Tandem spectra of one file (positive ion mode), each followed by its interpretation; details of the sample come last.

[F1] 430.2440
81.0706;4 "C6H9+"
84.0815;3
86.0971;5 "C5H12N+"
87.0447;1
90.9773;2
102.0919;4
115.0394;5 "C5H7O3+"
123.1172;26 "C9H15+"
133.0498;3
158.9643;2
159.0655;12 "C7H11O4+"
176.0921;5 "C7H14NO4+"
216.1234;100 "C10H18NO4+"
242.1388;4 "C12H20NO4+"
298.2019;1
430.2446;9 "C21H36NO8+ (precursor)"
Result: Likely COC(=O)CCC(=O)OCCN1C(C)(C)CC(OC(=O)CCC(=O)OC)CC1(C)C (C21H35NO8, [M+H]+). Likely class: Carboxylic acids and derivatives. tR 0.8 min. Energy setting: 27.5.
Candidates for C21H35NO8 [M+H]+, with the chance of each: 77% COC(=O)CCC(=O)OCCN1C(C)(C)CC(OC(=O)CCC(=O)OC)CC1(C)C | 23% other

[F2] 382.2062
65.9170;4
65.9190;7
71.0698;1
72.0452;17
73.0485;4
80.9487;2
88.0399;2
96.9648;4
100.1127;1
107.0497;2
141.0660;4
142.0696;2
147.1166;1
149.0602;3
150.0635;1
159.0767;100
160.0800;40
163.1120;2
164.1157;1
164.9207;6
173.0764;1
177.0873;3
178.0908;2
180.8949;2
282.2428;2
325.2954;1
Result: C19H29N2O6+; most likely C19H28N2O6 as [M+H]+. No structure assigned. The selected precursor is its M+1 isotope peak. tR 1.2 min. Energy setting: 27.5.

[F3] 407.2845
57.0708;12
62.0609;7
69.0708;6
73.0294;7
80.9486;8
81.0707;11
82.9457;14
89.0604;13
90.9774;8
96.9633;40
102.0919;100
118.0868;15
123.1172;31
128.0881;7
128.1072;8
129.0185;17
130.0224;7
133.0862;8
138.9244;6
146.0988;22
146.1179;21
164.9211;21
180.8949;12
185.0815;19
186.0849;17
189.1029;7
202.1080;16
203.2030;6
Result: Ion formula C20H40NO7+; adduct and structure open. Likely class: Carboxylic acids and derivatives. The selected precursor is its M+1 isotope peak. tR 1.4 min. Energy setting: 27.5.

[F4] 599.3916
50.9085;7
62.9786;9
84.0815;35 "C5H10N+"
89.0603;15
96.9621;13
96.9647;14
102.0919;89 "C5H12NO+"
122.1476;8
123.1172;27 "C9H15+"
133.0864;9
164.9205;19
166.1595;9 "C11H20N+"
180.8944;7
184.1701;68 "C11H22NO+"
202.1077;15 "C9H16NO4+"
216.1234;100 "C10H18NO4+"
265.1157;8
276.1030;8 "C18H14NO2+"
281.1677;9
285.1807;13
298.2015;64 "C16H28NO4+"
343.1325;10
385.2700;28 "C20H37N2O5+"
459.2730;9
467.3507;10 "C26H47N2O5+"
499.3044;22 "C25H43N2O8+"
599.3907;67 "C31H55N2O9+ (precursor)"
Result: Best ion formula, uncertain: C31H55N2O9+. tR 1.5 min. Energy setting: 27.5.

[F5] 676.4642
54.0855;2
57.0708;3
71.0863;9 "C5H11+"
75.0437;2
85.1019;7 "C6H13+"
87.0448;100 "C4H7O2+"
89.0605;6 "C4H9O2+"
96.9624;4
96.9656;4
106.1005;2
131.0708;5 "C6H11O3+"
133.0865;3
148.0236;2
201.1358;2
234.2476;2
247.2065;8 "C17H27O+"
291.2323;6 "C19H31O2+"
316.7608;2
380.0387;2
609.3540;2
Result: [M+NH4]+ of C35H62O11; best candidate, uncertain: CCCCCCCCCc1ccc(OCCOCCOCCOCCOCCOCCOCCOCCOCCOC(C)=O)cc1. tR 2.6 min. Energy setting: 27.5.
Candidates for C35H62O11 [M+NH4]+, with the chance of each: 59% CCCCCCCCCc1ccc(OCCOCCOCCOCCOCCOCCOCCOCCOCCOC(C)=O)cc1 | 41% other

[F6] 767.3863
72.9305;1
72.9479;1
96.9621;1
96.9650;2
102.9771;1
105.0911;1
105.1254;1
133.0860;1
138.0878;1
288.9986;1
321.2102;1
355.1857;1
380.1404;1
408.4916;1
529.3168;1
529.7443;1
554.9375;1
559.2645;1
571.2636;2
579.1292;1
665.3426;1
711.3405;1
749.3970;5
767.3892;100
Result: Small ions: 133.0860 C6H13O3+, 105.0911 C5H13O2+. Commonly read as 133.0860 (polyethylene glycol unit), though other structures fit. tR 2.8 min. Energy setting: 27.5.

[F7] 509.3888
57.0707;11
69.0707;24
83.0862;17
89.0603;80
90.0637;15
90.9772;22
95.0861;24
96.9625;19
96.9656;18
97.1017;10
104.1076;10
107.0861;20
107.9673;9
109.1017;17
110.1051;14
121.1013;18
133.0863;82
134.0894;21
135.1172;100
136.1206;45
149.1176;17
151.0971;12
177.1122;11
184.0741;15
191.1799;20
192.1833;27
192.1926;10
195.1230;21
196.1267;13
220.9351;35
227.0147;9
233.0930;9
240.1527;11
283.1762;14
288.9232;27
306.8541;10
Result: C26H54NO8+; most likely C26H50O8 as [M+NH4]+. No structure assigned. The selected precursor is its M+1 isotope peak. tR 2.8 min. Energy setting: 27.5.

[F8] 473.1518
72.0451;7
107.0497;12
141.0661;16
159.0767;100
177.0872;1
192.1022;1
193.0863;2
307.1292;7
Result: Candidate ion formulas, none certain: C18H25N4O11+ (90% of fragment height). Small ions: 159.0767 C6H11N2O3+, 141.0661 C6H9N2O2+, 107.0497 C7H7O+. The spectrum may be mixed. tR 3.5 min. Energy setting: 27.5.

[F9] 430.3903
55.0551;1
57.0707;3
71.0863;4
81.0705;2
83.0862;1
85.1019;2
90.9773;12
95.0861;2
96.9622;3
96.9658;2
97.1017;2
98.0970;8 "C6H12N+"
109.1018;1
116.1074;5 "C6H14NO+"
138.1282;1
156.1386;19 "C9H18NO+"
158.9644;12
164.9209;4
174.1492;100 "C9H20NO2+"
192.1599;1
226.9518;6
294.8789;6
297.2793;46 "C19H37O2+"
311.2948;18 "C20H39O2+"
354.9362;1
372.1678;1
412.3787;2
430.3900;34 "C25H52NO4+ (precursor)"
Result: C25H52NO4+; most likely C25H51NO4 as [M+H]+. No structure assigned. Likely class: Fatty Acyls. A better scan would help confirm this. tR 4.5 min. Energy setting: 27.5.
Candidates for C25H51NO4 [M+H]+, with the chance of each: 11% CCCCCCCCCCCCCCCC(=O)OC(C)CN(CC(C)O)CC(C)O (in silico) | 89% other

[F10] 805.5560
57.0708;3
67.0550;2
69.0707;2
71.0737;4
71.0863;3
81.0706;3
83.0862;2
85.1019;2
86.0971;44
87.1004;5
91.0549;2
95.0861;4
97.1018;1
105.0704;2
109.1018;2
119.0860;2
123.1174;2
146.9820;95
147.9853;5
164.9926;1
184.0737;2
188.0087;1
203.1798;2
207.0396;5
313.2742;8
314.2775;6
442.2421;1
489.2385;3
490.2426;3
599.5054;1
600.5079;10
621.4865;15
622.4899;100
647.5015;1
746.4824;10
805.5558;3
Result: Tentatively the lipid PC 36:4 (C44H80NO8P, [M+Na]+). The selected precursor is its M+1 isotope peak. tR 9.7 min. Energy setting: 27.5.

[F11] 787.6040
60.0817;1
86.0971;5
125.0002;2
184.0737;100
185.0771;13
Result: Best ion formula, uncertain: C44H85NO8P+. Likely class: Glycerophospholipids. The selected precursor is its M+1 isotope peak. tR 10.9 min. Energy setting: 27.5.

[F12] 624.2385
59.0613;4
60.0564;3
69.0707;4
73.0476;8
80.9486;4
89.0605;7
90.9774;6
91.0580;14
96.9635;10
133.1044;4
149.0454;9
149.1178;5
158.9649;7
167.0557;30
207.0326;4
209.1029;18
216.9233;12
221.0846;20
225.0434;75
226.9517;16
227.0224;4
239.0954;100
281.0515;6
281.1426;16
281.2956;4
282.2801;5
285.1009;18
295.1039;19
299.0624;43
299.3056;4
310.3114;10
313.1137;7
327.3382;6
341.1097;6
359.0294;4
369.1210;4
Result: Reads as siloxane background ion. tR 13.5 min. Energy setting: 27.5.

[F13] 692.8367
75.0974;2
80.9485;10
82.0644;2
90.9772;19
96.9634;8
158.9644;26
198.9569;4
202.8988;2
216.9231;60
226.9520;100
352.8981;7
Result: Reads as inorganic or metal-containing ion. tR 19.2 min. Energy setting: 27.5.

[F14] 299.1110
55.0550;4 "C4H7+"
57.0707;11 "C4H9+"
62.9825;9
64.8953;3
67.0551;3 "C5H7+"
69.0707;6 "C5H9+"
71.0863;8 "C5H11+"
80.9487;4
81.0706;12 "C6H9+"
83.0862;9 "C6H11+"
85.1019;3 "C6H13+"
88.9787;8
95.0861;13 "C7H11+"
96.9619;6
96.9653;11
97.1017;7 "C7H13+"
107.0860;4 "C8H11+"
109.1016;10 "C8H13+"
111.0519;3
111.1172;5 "C8H15+"
123.1173;6 "C9H15+"
133.1016;3 "C10H13+"
140.0995;3
162.9982;14
165.1279;4
170.9622;7
172.0692;3
182.1188;3
211.0585;15 "C8H12NaO5+ (loss of C4H8O2)"
225.0737;5 "C9H14NaO5+ (loss of C3H6O2)"
231.0594;3
241.0425;3
245.2266;5
271.0792;4 "C10H16NaO7+ (loss of C2H4)"
280.9353;3
299.1105;100 "C12H20NaO7+ (precursor)"
Result: Tentatively Triethyl citrate, CCOC(=O)CC(O)(CC(=O)OCC)C(=O)OCC or a related isomer (C12H20O7, [M+Na]+). tR 21.5 min. Energy setting: 27.5.
Candidates for C12H20O7 [M+Na]+, with the chance of each: 33% Triethyl citrate, CCOC(=O)CC(O)(CC(=O)OCC)C(=O)OCC | 5% diethyl 3-hydroxy-3-(2-methoxyacetyl)pentanedioate, CCOC(=O)CC(O)(CC(=O)OCC)C(=O)COC | 3% CCOC(=O)C(O)C1CCC(C(O)C(=O)OCC)O1 | 59% other

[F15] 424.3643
51.0584;5
57.0707;14 "C4H9+"
69.0706;5 "C5H9+"
71.0862;7 "C5H11+"
78.9542;4
82.9457;5
85.1019;8 "C6H13+"
89.0604;100
90.9772;20
96.9634;15
103.0435;4
107.0708;9 "C4H11O3+"
126.9777;5
133.0863;80
135.0033;11
147.1340;4
149.1176;12 "C7H17O3+"
151.0969;6 "C6H15O4+"
166.0072;4
168.8454;4
177.1125;14
177.9578;4
193.9157;4
195.1233;9 "C8H19O5+"
197.0217;4
220.9352;11
239.1495;23 "C10H23O6+"
302.7170;4
Result: [M+NH4]+ of C22H46O6; probably Laureth-5, CCCCCCCCCCCCOCCOCCOCCOCCOCCO or a near isomer. Likely class: Organooxygen compounds. tR 22.5 min. Energy setting: 27.5.
Candidates for C22H46O6 [M+NH4]+, with the chance of each: 28% Laureth-5, CCCCCCCCCCCCOCCOCCOCCOCCOCCO | 11% CCCCCCCCCCC(C)OCCOCCOCCOCCOCCO | 61% other

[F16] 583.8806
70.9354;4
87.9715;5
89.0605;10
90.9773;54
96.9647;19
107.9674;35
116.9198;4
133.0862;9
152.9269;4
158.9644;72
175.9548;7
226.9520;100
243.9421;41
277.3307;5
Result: Reads as inorganic or metal-containing ion. tR 24.3 min. Energy setting: 27.5.

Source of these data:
Sample origin: Homo sapiens
Acquired on: Thermo Q Exactive Orbitrap
Preparation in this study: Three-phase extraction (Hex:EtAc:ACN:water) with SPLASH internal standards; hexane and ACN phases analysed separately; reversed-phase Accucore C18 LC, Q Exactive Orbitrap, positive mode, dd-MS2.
Sample: material: adipose tissue; clinical group: healthy; extract: acetonitrile phase (polar lipids); sample source: Gluteal WAT; extraction phase: ACN
Title: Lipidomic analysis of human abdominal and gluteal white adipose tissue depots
